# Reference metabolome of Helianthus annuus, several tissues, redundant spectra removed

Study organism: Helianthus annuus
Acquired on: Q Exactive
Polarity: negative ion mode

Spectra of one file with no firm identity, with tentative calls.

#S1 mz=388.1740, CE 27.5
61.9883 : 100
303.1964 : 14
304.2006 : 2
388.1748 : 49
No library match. Formula candidates: C17H30N3O3S2- (score 0.12, explains 87%).

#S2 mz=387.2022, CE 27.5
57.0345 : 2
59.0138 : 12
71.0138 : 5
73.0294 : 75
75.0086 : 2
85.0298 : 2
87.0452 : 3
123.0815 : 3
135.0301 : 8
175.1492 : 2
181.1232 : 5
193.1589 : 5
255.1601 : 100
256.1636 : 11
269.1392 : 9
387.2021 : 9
Ion C19H31O8-, likely [M-H]- of C19H32O8; structure open.
Peak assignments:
- 387.2021 = precursor
- 255.1601 = C14H23O4-
- 181.1232 = C11H17O2-
- 135.0301 = C4H7O5-
- 73.0294 = C3H5O2-
- 71.0138 = C3H3O2-
- 59.0138 = C2H3O2-

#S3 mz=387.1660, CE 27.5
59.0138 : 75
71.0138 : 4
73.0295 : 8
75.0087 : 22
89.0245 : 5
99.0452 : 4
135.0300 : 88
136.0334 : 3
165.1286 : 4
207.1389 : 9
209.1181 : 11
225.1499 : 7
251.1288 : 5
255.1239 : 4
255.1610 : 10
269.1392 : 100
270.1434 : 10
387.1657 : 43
Ion C18H27O9-, likely [M-H]- of C18H28O9; structure open.
Peak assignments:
- 387.1657 = precursor
- 255.1610 = C14H23O4-
- 251.1288 = C14H19O4-
- 225.1499 = C13H21O3-
- 209.1181 = C12H17O3-
- 207.1389 = C13H19O2-
- 165.1286 = C11H17O-
- 135.0300 = C4H7O5-
- 99.0452 = C5H7O2-
- 89.0245 = C3H5O3-
- 75.0087 = C2H3O3-
- 73.0295 = C3H5O2-
- 71.0138 = C3H3O2-
- 59.0138 = C2H3O2-

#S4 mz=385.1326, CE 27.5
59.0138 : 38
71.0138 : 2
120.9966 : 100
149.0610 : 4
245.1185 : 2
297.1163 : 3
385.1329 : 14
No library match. Formula candidates: C20H22N2O4P- (score 0.67, explains 96%); C18H25O7S- (score 0.33, explains 90%). Top candidate: [M-H]- of C20H23N2O4P. By mass alone: 59.0138 C2H3O2-.

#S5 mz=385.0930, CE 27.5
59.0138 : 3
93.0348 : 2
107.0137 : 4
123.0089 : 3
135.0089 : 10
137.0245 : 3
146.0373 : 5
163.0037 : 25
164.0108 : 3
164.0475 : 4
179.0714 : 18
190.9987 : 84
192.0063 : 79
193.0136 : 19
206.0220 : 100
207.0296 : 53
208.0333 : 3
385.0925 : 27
[M-H]- of C20H18O8; probably Cleomiscosin A, COc1cc(C2Oc3c(OC)cc4ccc(=O)oc4c3OC2CO)ccc1O or a near isomer.
Peak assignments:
- 385.0925 = precursor
- 207.0296 = C10H7O5-
- 206.0220 = C10H6O5-•
- 179.0714 = C10H11O3-
Chance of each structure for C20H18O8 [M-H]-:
- Cleomiscosin A, COc1cc(C2Oc3c(OC)cc4ccc(=O)oc4c3OC2CO)ccc1O 0.35
- Cleomiscosin B, COc1cc(C2Oc3c(c(OC)cc4ccc(=O)oc34)OC2CO)ccc1O 0.15
- other 0.50

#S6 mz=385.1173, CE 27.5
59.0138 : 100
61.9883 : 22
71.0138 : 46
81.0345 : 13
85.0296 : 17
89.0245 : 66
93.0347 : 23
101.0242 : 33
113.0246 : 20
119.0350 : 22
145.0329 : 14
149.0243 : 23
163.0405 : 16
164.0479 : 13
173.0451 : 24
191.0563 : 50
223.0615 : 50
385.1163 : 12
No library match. No formula scored well. By mass alone: 113.0246 C5H5O3-, 101.0242 C4H5O3-, 93.0347 C6H5O-, 89.0245 C3H5O3-, 85.0296 C4H5O2-, 81.0345 C5H5O-, 71.0138 C3H3O2-, 59.0138 C2H3O2-. Possible markers: 113.0246 (hexuronic acid or hexose fragment), 93.0347 (phenolate), 89.0245 (lactate).

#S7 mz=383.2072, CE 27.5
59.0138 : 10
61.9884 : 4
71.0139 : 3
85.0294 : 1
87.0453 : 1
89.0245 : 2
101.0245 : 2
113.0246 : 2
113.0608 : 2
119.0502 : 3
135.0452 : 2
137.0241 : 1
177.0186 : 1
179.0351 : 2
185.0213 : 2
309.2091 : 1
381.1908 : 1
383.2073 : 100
Ion formula probably C20H31O7-.
Peak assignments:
- 383.2073 = precursor
- 179.0351 = C9H7O4-
- 137.0241 = C7H5O3-
- 135.0452 = C8H7O2-
- 119.0502 = C8H7O-
- 113.0608 = C6H9O2-
- 113.0246 = C5H5O3-
- 101.0245 = C4H5O3-
- 89.0245 = C3H5O3-
- 87.0453 = C4H7O2-
- 85.0294 = C4H5O2-
- 71.0139 = C3H3O2-
- 59.0138 = C2H3O2-

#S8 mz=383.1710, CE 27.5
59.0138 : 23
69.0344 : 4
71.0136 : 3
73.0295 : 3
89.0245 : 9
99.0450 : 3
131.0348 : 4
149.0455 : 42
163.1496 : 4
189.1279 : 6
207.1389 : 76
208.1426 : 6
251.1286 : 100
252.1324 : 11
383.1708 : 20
Ion C19H27O8-, likely [M-H]- of C19H28O8; structure open.
Peak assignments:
- 383.1708 = precursor
- 207.1389 = C13H19O2-
- 149.0455 = C5H9O5-
- 89.0245 = C3H5O3-
- 69.0344 = C4H5O-
- 59.0138 = C2H3O2-

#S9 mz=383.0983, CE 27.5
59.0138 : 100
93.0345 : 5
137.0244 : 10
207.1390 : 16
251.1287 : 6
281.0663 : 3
Ion C17H19O10-, likely [M-H]- of C17H20O10; structure open.
Peak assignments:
- 251.1287 = C14H19O4-
- 137.0244 = C7H5O3-
- 93.0345 = C6H5O-
- 59.0138 = C2H3O2-

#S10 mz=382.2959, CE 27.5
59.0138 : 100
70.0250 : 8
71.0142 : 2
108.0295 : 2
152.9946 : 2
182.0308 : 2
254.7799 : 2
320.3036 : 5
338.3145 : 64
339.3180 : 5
Ion formula probably C22H40NO4-.
Peak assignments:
- 59.0138 = C2H3O2-

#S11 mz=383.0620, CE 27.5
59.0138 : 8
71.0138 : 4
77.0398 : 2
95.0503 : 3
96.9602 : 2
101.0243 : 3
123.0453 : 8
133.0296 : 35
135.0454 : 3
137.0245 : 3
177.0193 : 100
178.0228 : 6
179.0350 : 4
Ion C16H15O11-, likely [M-H]- of C16H16O11; structure open.
Peak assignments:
- 177.0193 = C9H5O4-
- 133.0296 = C8H5O2-
- 123.0453 = C7H7O2-
- 71.0138 = C3H3O2-
- 59.0138 = C2H3O2-

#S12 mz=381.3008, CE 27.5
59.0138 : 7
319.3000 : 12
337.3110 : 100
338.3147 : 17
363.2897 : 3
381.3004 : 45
Ion C23H41O4-, likely [M-H]- of C23H42O4; structure open.

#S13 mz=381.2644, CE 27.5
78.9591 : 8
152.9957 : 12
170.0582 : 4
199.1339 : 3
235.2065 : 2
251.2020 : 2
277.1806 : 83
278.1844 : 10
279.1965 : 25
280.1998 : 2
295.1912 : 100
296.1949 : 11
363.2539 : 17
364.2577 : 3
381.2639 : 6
Ion formula C22H37O5-; adduct and structure open.

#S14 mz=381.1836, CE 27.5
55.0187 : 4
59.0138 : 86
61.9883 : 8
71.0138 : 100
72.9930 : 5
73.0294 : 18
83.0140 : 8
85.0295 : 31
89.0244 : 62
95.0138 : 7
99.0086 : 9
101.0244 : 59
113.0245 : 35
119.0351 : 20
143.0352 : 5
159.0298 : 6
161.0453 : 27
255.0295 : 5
Ion formula probably C21H30ClO4-.
Peak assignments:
- 143.0352 = C6H7O4-
- 119.0351 = C4H7O4-
- 113.0245 = C5H5O3-
- 101.0244 = C4H5O3-
- 99.0086 = C4H3O3-
- 95.0138 = C5H3O2-
- 89.0244 = C3H5O3-
- 85.0295 = C4H5O2-
- 83.0140 = C4H3O2-
- 73.0294 = C3H5O2-
- 72.9930 = C2HO3-
- 71.0138 = C3H3O2-
- 59.0138 = C2H3O2-
- 55.0187 = C3H3O-

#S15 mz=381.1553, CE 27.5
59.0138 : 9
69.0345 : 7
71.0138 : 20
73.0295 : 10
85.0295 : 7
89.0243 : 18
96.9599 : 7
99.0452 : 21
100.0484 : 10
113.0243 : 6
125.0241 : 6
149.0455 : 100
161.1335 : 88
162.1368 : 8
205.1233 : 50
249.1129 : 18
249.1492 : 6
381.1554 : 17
Ion C19H25O8-, likely [M-H]- of C19H26O8; structure open.
Peak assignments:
- 381.1554 = precursor
- 205.1233 = C13H17O2-
- 161.1335 = C12H17-
- 149.0455 = C5H9O5-
- 125.0241 = C6H5O3-
- 113.0243 = C5H5O3-
- 99.0452 = C5H7O2-
- 89.0243 = C3H5O3-
- 85.0295 = C4H5O2-
- 73.0295 = C3H5O2-
- 71.0138 = C3H3O2-
- 69.0345 = C4H5O-
- 59.0138 = C2H3O2-

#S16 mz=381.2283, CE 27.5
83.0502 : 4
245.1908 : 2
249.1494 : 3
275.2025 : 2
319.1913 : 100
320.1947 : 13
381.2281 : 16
Ion C21H33O6-, likely [M-H]- of C21H34O6; structure open.

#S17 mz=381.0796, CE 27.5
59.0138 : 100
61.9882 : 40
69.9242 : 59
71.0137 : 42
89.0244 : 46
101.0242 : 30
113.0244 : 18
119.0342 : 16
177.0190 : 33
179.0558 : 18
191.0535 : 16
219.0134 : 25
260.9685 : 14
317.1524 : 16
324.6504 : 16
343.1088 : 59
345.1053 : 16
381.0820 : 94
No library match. No formula scored well. By mass alone: 113.0244 C5H5O3-, 89.0244 C3H5O3-, 71.0137 C3H3O2-, 59.0138 C2H3O2-. Possible markers: 113.0244 (hexuronic acid or hexose fragment), 89.0244 (lactate).

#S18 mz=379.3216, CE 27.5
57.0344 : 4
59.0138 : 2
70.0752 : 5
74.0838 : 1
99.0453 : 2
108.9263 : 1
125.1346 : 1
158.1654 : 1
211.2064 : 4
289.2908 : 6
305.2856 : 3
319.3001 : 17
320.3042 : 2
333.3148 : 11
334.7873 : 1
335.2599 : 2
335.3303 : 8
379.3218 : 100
Ion formula probably C24H43O3-.

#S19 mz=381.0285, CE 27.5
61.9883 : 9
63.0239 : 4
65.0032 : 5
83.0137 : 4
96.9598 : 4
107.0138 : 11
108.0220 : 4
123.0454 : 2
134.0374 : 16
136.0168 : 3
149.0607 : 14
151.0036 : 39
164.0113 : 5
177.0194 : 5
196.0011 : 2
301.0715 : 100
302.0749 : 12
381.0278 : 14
Ion C16H13O9S-, likely [M-H]- of C16H14O9S; structure open.

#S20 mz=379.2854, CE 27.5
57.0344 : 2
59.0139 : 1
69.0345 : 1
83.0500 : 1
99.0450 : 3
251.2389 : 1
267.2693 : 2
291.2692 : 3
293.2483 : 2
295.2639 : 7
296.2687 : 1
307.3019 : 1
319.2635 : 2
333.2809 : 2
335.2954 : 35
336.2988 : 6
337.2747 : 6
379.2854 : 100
Ion formula C23H39O4-; adduct and structure open.

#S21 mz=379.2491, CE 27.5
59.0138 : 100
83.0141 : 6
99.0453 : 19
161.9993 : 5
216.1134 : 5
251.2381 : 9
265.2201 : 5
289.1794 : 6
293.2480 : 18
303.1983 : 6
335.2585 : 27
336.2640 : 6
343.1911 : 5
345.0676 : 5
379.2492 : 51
Ion C22H35O5-, likely [M-H]- of C22H36O5; structure open.
Peak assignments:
- 379.2492 = precursor
- 303.1983 = C19H27O3-
- 251.2381 = C17H31O-
- 99.0453 = C5H7O2-
- 83.0141 = C4H3O2-
- 59.0138 = C2H3O2-

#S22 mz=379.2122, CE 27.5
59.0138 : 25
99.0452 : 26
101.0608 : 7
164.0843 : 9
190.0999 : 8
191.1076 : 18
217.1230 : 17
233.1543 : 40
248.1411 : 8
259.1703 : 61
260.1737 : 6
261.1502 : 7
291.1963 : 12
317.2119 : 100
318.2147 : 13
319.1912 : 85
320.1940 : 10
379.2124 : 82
Ion formula probably C21H31O6-.

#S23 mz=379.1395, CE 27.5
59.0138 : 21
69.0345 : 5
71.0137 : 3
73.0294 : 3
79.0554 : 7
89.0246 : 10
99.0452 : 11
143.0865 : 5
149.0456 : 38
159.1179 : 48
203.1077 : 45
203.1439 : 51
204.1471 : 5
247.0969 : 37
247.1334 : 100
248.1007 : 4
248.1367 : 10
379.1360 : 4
Ion formula probably C19H23O8-.
Peak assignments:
- 203.1439 = C14H19O-
- 203.1077 = C13H15O2-
- 159.1179 = C12H15-
- 149.0456 = C5H9O5-
- 143.0865 = C11H11-
- 99.0452 = C5H7O2-
- 89.0246 = C3H5O3-
- 79.0554 = C6H7-
- 69.0345 = C4H5O-
- 59.0138 = C2H3O2-

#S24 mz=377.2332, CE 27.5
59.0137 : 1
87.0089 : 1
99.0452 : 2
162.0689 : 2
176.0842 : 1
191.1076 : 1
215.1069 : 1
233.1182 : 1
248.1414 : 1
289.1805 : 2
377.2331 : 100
Ion C22H33O5-, likely [M-H]- of C22H34O5; structure open.
Peak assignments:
- 377.2331 = precursor
- 233.1182 = C14H17O3-
- 191.1076 = C12H15O2-
- 176.0842 = C11H12O2-•
- 162.0689 = C10H10O2-•
- 99.0452 = C5H7O2-
- 87.0089 = C3H3O3-
- 59.0137 = C2H3O2-

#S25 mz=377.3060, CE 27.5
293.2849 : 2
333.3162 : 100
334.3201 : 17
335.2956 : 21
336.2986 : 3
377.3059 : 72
Ion C24H41O3-, likely [M-H]- of C24H42O3; structure open.
